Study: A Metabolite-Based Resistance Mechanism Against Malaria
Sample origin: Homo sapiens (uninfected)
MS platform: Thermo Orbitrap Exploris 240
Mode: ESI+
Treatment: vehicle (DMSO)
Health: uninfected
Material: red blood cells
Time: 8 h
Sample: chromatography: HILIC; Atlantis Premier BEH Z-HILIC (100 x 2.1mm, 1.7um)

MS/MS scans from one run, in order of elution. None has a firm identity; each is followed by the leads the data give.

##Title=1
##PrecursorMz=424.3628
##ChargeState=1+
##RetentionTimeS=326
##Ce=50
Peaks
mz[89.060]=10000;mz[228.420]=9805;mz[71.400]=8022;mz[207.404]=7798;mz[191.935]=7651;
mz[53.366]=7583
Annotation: Ion formula probably C22H50NO6+. A better scan would help confirm this. Much of the strong signal is not assigned to this ion.

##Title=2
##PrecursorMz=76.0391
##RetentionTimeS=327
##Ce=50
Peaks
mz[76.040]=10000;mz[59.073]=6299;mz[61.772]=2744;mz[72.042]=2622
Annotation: Composition C2H6NO2+; not identified further. A better scan would help confirm this.

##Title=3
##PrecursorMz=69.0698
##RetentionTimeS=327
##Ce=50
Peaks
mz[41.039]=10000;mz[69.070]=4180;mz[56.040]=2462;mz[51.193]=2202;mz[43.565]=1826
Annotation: Ion formula probably C5H9+. Possibly formed in the source. (p = 0.80).
Peaks:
41.039 = C3H5+ loss of C2H4
69.070 = C5H9+ precursor
